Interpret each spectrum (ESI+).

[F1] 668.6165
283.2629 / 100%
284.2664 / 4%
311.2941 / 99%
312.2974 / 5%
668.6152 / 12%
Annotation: Ion formula probably C41H82NO5+. Retention time: 1429 s.
Peaks: 283.2629: C18H35O2+; 311.2941: C20H39O2+; 668.6152: precursor

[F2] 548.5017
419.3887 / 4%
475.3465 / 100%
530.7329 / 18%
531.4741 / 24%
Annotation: Ion formula C35H66NO3+; adduct and structure open. A better scan would help confirm this. Some main peaks are unassigned, so the spectrum may be mixed. Retention time: 1409 s.

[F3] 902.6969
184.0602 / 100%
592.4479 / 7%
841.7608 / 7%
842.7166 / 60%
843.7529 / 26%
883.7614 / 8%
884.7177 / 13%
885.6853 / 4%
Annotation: Likely the lipid PC O-46:7 (C54H96NO7P, [M+H]+). A better scan would help confirm this. Confidence 0.75. Retention time: 1420 s.
Peaks: 184.0602: C8H10NO4+; 592.4479: C35H63NO4P+

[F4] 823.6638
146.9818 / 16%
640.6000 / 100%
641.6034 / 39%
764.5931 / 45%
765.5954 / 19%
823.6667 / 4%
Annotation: Ion C46H93N2NaO6P+, likely [M+Na]+ of C46H93N2O6P; structure open. Likely class: Sphingolipids. Confidence 0.89. Retention time: 1423 s.
Peaks: 146.9818: C2H5NaO4P+; 764.5931: C43H84NNaO6P+ loss of C3H9N; 823.6667: precursor

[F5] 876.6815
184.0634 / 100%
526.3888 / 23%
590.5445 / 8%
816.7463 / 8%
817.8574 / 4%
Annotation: Ion formula probably C52H95NO7P+. A better scan would help confirm this. Retention time: 1427 s.

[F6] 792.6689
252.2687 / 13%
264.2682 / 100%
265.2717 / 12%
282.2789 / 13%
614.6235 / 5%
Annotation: Likely the lipid HexCer 42:2;O2 (C48H91NO8, [M+H-H2O]+). Confidence 0.81. Retention time: 1408 s.
Peaks: 252.2687: C17H34N+; 264.2682: C18H34N+; 282.2789: C18H36NO+; 614.6235: C42H80NO+

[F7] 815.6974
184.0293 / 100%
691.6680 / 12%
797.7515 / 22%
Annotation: Ion formula probably C47H96N2O6P+. Retention time: 1440 s.

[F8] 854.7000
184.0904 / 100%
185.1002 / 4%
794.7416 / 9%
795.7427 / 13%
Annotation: Ion formula probably C50H97NO7P+. A better scan would help confirm this. Retention time: 1443 s.

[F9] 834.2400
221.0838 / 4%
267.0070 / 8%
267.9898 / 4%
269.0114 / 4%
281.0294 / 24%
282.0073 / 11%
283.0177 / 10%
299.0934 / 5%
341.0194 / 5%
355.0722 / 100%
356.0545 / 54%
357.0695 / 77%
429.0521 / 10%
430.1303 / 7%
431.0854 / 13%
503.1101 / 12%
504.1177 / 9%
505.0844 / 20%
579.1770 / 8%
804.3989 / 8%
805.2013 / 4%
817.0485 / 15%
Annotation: Likely siloxane background ion. A better scan would help confirm this. Confidence 0.93. Retention time: 1413 s.

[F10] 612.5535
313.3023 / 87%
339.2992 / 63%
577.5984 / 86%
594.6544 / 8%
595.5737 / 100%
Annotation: Ion formula C37H74NO5+; adduct and structure open. A better scan would help confirm this. Some main peaks are unassigned, so the spectrum may be mixed. Retention time: 1399 s.

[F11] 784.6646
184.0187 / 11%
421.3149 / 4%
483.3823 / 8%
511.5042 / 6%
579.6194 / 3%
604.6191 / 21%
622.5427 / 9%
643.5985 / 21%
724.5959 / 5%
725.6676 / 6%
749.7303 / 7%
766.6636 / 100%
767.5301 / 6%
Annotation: Ion formula probably C46H90NO8+. Retention time: 1418 s.

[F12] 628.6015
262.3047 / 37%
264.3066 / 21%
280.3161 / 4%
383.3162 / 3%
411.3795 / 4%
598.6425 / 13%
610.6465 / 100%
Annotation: Ion formula C42H78NO2+; adduct and structure open. A better scan would help confirm this. Some main peaks are unassigned, so the spectrum may be mixed. Retention time: 1421 s.

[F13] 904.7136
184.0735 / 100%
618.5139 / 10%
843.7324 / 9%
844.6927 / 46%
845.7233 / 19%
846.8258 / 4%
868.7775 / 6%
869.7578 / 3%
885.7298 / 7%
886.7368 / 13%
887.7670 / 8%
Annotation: Likely the lipid PC O-46:6 (C54H98NO7P, [M+H]+). Confidence 0.76. Retention time: 1443 s.
Peaks: 184.0735: C5H15NO4P+; 844.6927: C52H95NO5P+ loss of C2H4O2

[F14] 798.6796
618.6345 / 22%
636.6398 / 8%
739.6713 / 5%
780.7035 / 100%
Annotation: Ion formula C47H92NO8+; adduct and structure open. A better scan would help confirm this. Some main peaks are unassigned, so the spectrum may be mixed. Retention time: 1441 s.

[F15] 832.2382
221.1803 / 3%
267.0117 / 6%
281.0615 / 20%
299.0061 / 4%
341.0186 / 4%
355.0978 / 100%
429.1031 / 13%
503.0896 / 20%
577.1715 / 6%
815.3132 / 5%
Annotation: Likely siloxane background ion. A better scan would help confirm this. Confidence 0.93. Retention time: 1413 s.

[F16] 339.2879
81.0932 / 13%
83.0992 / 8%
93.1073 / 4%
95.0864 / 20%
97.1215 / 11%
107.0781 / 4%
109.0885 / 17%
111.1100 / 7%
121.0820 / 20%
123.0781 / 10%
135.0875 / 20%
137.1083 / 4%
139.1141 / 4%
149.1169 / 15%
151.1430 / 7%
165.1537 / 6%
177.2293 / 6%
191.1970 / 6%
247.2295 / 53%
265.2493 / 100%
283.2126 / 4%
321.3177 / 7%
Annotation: Ion formula probably C21H39O3+. A better scan would help confirm this. Retention time: 1402 s.

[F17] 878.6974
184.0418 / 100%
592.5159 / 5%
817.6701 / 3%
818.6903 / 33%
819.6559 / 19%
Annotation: Ion formula probably C52H97NO7P+. A better scan would help confirm this. Retention time: 1442 s.

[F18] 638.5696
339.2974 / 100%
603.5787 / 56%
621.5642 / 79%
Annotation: Ion formula C39H76NO5+; adduct and structure open. A better scan would help confirm this. Some main peaks are unassigned, so the spectrum may be mixed. Retention time: 1401 s.

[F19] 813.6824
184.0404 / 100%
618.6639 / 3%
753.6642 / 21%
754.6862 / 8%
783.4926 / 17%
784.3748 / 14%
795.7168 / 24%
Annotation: Ion formula probably C47H94N2O6P+. A better scan would help confirm this. Retention time: 1424 s.

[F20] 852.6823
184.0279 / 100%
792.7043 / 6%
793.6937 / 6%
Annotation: Ion formula probably C50H95NO7P+. A better scan would help confirm this. Confidence 0.75. Retention time: 1438 s.
Peaks: 184.0279: C8H9O3P+•

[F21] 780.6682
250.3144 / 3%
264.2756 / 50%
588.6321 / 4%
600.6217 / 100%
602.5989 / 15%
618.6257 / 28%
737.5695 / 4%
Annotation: Ion C47H90NO7+, likely [M+H-H2O]+ of C47H91NO8; structure open. Likely class: Sphingolipids. A better scan would help confirm this. Confidence 0.92. Retention time: 1440 s.

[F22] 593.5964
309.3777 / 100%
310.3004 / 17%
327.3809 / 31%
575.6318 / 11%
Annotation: Ion formula C38H77N2O2+; adduct and structure open. A better scan would help confirm this. Some main peaks are unassigned, so the spectrum may be mixed. Retention time: 1436 s.

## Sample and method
Mass spectrometer: LTQ Velos ETD
Run type: pooled QC
Method: LC-MS/MS lipidomics positive mode
Study: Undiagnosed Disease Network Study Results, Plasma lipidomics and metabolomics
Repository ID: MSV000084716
